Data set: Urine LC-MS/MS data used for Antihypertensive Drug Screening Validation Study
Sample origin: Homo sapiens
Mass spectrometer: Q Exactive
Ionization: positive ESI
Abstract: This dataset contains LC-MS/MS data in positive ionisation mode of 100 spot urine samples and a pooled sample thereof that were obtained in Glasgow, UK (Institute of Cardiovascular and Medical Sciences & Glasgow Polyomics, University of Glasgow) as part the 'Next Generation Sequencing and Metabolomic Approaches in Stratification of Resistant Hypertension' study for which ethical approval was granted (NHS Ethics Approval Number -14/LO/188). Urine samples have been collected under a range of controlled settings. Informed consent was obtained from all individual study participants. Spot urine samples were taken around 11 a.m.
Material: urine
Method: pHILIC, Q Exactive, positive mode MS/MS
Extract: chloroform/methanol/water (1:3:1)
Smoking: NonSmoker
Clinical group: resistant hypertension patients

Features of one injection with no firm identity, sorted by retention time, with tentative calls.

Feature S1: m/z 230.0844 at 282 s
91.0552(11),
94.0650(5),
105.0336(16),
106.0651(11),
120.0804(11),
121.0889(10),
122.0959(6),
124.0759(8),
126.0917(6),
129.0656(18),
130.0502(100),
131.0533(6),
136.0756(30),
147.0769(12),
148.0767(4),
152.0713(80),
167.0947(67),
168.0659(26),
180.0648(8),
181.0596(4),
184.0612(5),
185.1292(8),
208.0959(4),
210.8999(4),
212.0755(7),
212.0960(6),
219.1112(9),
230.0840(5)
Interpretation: Small ions: 168.0659 C8H10NO3+, 136.0756 C8H10NO+, 130.0502 C5H8NO3+, 120.0804 C8H10N+, 106.0651 C7H8N+. No formula scored well. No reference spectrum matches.

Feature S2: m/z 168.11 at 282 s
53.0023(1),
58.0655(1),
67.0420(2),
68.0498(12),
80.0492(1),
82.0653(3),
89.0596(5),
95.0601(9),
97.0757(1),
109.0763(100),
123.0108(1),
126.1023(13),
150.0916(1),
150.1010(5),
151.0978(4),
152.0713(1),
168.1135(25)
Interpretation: Small ions: 126.1023 C6H12N3+. No formula scored well. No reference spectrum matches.

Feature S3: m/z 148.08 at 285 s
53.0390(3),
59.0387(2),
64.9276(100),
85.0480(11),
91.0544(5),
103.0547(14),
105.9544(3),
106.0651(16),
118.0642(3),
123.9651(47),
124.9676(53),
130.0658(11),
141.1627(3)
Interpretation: No formula scored well. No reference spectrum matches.

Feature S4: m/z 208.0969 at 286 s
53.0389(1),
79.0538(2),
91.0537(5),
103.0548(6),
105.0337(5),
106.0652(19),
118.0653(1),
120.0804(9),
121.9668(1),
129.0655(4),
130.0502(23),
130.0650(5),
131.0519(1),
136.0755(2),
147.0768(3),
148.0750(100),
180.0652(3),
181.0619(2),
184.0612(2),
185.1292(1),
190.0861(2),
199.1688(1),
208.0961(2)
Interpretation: Small ions: 130.0650 C9H8N+, 130.0502 C5H8NO3+, 120.0804 C8H10N+, 106.0652 C7H8N+. No formula scored well. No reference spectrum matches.

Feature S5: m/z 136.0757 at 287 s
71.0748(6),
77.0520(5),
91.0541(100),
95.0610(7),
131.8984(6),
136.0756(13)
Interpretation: Small ions: 91.0541 C7H7+. No formula scored well. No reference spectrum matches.

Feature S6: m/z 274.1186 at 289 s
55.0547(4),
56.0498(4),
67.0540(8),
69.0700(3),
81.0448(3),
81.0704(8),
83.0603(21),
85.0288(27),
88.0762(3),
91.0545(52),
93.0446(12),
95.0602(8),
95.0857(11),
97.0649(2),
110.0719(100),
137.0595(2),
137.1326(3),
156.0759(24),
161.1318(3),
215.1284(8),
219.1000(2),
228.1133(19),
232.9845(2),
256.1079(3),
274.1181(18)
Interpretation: Small ions: 95.0857 C7H11+, 93.0446 C5H5N2+, 91.0545 C7H7+, 85.0288 C4H5O2+, 83.0603 C4H7N2+. No formula scored well. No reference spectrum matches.

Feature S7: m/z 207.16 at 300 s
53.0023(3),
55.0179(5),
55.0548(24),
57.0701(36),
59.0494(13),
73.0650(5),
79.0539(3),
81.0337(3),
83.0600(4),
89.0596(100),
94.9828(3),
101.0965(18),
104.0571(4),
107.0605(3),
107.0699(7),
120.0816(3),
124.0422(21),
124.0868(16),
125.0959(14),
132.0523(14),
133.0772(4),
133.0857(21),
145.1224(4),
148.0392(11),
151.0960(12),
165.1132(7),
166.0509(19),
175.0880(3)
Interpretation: Small ions: 133.0857 C6H13O3+, 124.0868 C6H10N3+, 101.0965 C6H13O+, 89.0596 C4H9O2+, 57.0701 C4H9+. No formula scored well. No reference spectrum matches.

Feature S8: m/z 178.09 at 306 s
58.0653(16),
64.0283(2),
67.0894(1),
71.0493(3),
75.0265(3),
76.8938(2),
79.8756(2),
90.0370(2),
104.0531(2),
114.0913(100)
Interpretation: Small ions: 114.0913 C6H12NO+, 58.0653 C3H8N+. No formula scored well. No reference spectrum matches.

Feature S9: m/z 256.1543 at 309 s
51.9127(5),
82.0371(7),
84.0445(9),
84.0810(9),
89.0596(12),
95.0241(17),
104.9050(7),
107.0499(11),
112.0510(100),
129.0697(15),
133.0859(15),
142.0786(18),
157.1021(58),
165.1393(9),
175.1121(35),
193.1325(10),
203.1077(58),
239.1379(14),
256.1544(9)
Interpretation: Small ions: 133.0859 C6H13O3+, 89.0596 C4H9O2+, 84.0810 C5H10N+, 84.0445 C4H6NO+. No formula scored well. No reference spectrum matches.

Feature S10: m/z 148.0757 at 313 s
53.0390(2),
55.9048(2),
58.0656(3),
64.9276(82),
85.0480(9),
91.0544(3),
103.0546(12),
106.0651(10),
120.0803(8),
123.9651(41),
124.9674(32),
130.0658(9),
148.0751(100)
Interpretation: Small ions: 106.0651 C7H8N+, 103.0546 C8H7+. No formula scored well. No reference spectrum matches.

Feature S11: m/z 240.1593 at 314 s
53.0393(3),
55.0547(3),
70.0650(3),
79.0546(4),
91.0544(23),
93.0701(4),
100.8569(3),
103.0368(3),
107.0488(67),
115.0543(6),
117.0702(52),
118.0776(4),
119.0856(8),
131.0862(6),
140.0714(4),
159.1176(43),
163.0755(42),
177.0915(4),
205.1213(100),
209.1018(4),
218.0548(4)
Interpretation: Small ions: 119.0856 C9H11+, 107.0488 C7H7O+, 91.0544 C7H7+. No formula scored well. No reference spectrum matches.

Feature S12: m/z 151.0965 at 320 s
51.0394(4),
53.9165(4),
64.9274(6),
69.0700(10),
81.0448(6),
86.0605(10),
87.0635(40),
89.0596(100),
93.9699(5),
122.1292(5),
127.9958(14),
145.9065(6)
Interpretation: Small ions: 89.0596 C4H9O2+, 86.0605 C4H8NO+, 81.0448 C4H5N2+. No formula scored well. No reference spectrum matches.

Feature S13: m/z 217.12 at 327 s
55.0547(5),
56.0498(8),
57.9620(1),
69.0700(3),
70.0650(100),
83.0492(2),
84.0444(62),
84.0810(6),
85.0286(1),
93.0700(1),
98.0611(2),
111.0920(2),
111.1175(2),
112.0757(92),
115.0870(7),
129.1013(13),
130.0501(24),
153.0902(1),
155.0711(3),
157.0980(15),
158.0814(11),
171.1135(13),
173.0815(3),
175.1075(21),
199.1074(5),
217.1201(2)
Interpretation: Small ions: 158.0814 C7H12NO3+, 130.0501 C5H8NO3+, 112.0757 C6H10NO+, 84.0444 C4H6NO+, 70.0650 C4H8N+. No formula scored well. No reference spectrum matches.

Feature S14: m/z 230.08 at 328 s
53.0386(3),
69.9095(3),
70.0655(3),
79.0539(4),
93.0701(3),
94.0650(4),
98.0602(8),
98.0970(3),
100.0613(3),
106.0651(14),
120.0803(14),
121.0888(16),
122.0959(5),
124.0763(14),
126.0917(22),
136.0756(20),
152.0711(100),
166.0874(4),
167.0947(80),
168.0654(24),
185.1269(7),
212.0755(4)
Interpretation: Small ions: 168.0654 C8H10NO3+, 152.0711 C8H10NO2+, 136.0756 C8H10NO+, 126.0917 C7H12NO+, 106.0651 C7H8N+. No formula scored well. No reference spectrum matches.

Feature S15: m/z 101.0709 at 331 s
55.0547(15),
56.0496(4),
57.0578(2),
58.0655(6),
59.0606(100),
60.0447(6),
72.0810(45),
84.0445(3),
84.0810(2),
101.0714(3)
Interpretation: Small ions: 60.0447 C2H6NO+, 59.0606 C2H7N2+, 58.0655 C3H8N+, 55.0547 C4H7+. No formula scored well. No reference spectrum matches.

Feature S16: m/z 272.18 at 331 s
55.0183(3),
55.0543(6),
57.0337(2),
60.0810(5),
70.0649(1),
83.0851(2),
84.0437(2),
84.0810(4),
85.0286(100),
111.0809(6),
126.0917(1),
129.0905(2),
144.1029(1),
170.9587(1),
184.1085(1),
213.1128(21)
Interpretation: Small ions: 111.0809 C7H11O+, 55.0543 C4H7+. No formula scored well. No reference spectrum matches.

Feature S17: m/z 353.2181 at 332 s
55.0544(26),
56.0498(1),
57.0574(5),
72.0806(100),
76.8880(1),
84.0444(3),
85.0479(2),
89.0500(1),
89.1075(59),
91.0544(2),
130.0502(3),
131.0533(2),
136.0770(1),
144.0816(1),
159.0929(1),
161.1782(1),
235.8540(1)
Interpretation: Small ions: 89.1075 C4H13N2+, 72.0806 C4H10N+, 55.0544 C4H7+. No formula scored well. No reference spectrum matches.

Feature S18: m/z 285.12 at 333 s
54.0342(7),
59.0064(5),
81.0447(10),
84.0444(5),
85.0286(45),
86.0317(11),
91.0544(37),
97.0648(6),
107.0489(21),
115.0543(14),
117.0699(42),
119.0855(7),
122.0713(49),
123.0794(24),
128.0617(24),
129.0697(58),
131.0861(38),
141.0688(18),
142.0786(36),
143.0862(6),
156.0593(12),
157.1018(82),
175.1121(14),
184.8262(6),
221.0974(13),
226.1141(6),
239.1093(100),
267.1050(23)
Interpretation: Small ions: 131.0861 C10H11+, 129.0697 C10H9+, 122.0713 C6H8N3+, 117.0699 C9H9+, 85.0286 C4H5O2+. No formula scored well. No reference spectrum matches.

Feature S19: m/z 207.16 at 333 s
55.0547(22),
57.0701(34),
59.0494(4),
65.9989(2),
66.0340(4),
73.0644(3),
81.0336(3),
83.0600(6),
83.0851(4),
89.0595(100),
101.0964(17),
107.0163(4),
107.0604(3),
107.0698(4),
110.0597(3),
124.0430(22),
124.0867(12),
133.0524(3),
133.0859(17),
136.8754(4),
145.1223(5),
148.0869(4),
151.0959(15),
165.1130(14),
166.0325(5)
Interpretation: Small ions: 165.1130 C8H13N4+, 133.0859 C6H13O3+, 101.0964 C6H13O+, 89.0595 C4H9O2+, 57.0701 C4H9+. No formula scored well. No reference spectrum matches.
